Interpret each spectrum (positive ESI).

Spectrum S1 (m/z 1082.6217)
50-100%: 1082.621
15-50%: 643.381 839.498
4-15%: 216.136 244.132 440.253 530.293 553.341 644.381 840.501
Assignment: [M+H]+ of C48H83N13O15; a weak lead is CC(C)CC(NC(=O)C(NC(=O)C(CCCCN)NC(=O)C(CO)NC(=O)C(CCC(N)=O)NC(=O)C(N)CO)C(C)C)C(=O)N1CCCC1C(=O)NC(C(=O)N1CCCC1C(=O)NC(CCC(N)=O)C(=O)O)C(C)C or something close to it. tR 209 s.
Chance of each structure for C48H83N13O15 [M+H]+: CC(C)CC(NC(=O)C(NC(=O)C(CCCCN)NC(=O)C(CO)NC(=O)C(CCC(N)=O)NC(=O)C(N)CO)C(C)C)C(=O)N1CCCC1C(=O)NC(C(=O)N1CCCC1C(=O)NC(CCC(N)=O)C(=O)O)C(C)C, p=0.16; something else, p=0.84

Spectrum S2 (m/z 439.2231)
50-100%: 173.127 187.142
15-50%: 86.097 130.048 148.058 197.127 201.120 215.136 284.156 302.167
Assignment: Low-mass fragments fit 86.097 C5H12N+. Commonly read as 86.097 (leucine or isoleucine immonium), though other structures fit. tR 230 s.

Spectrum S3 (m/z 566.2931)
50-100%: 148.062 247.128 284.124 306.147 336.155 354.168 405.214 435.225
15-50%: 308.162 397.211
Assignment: No confident match or formula. tR 234 s.

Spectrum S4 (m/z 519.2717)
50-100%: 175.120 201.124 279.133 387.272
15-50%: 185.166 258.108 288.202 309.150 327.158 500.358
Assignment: No annotation. tR 234 s.

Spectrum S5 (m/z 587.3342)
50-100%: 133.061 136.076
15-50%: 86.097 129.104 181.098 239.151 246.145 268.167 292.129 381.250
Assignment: Low-mass fragments fit 129.104 C6H13N2O+, 86.097 C5H12N+. Commonly read as 86.097 (leucine or isoleucine immonium), though other structures fit. tR 213 s.

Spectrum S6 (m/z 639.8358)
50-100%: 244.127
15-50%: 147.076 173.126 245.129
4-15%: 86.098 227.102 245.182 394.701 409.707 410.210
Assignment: Low-mass fragments fit 147.076 C5H11N2O3+. tR 223 s.

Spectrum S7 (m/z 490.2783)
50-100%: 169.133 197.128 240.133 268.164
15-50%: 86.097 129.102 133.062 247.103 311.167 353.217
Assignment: Low-mass fragments fit 86.097 C5H12N+. Commonly read as 86.097 (leucine or isoleucine immonium), though other structures fit. tR 219 s.

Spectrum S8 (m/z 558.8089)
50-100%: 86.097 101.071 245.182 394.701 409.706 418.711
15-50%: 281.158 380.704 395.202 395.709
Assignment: Low-mass fragments fit 101.071 C4H9N2O+, 86.097 C5H12N+. Commonly read as 86.097 (leucine or isoleucine immonium), though other structures fit. tR 224 s.

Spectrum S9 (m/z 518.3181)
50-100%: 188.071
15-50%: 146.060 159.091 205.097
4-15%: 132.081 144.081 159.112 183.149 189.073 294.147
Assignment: Likely formula C23H43N5O8 ([M+H]+, ion C23H44N5O8+). This scan alone may not settle the call. tR 241 s.
Peaks: m/z 205.097 C11H13N2O2+; m/z 188.071 C11H10NO2+; m/z 159.091 C10H11N2+; m/z 146.060 C9H8NO+; m/z 144.081 C10H10N+; m/z 132.081 C9H10N+

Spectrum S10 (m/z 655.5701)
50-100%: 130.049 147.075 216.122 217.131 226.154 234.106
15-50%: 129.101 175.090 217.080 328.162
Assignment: No confident match or formula. tR 232 s.

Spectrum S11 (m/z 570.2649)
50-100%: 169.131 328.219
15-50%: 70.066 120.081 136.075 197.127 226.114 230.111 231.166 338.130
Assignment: Low-mass fragments fit 120.081 C8H10N+, 70.066 C4H8N+. Commonly read as 120.081 (phenylalanine immonium), 70.066 (proline immonium), though other structures fit. tR 231 s.

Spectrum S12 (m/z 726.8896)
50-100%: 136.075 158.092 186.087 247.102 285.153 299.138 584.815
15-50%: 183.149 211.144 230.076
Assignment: No confident match or formula. tR 216 s.

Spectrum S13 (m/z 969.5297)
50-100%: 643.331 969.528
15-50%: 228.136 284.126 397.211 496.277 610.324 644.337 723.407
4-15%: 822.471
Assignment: [M+H]+ of C43H72N10O15; a weak lead is CCC(C)C(NC(=O)C(CCC(=O)O)NC(=O)CNC(=O)C1CCCN1C(=O)C(NC(=O)C(CC(N)=O)NC(=O)C(N)CC(C)C)C(C)C)C(=O)NC(C(=O)NC(CCC(=O)O)C(=O)O)C(C)C or something close to it. tR 236 s.
Peaks: m/z 969.528 precursor; m/z 228.136 C10H18N3O3+

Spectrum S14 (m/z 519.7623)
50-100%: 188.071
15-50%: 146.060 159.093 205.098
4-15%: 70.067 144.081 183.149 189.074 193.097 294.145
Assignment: Low-mass fragments fit 159.093 C10H11N2+, 144.081 C10H10N+. Commonly read as 159.093 (tryptophan immonium), though other structures fit. tR 242 s.

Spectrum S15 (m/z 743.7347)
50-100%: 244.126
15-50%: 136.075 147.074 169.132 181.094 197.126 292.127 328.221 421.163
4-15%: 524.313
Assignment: No confident match or formula. tR 226 s.

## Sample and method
Source given for the study: food metagenome
Acquired on: maXis
Study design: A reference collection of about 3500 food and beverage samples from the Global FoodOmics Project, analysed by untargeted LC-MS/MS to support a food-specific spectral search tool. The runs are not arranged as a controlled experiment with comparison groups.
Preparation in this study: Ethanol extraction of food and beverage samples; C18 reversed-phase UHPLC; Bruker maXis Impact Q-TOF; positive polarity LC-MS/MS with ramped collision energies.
This injection: material: food and beverage; method: C18 RP-UHPLC, Bruker maXis Impact Q-TOF, positive mode LC-MS/MS; extract: ethanol
Title: Global Foodomics dataset 3500
Accession: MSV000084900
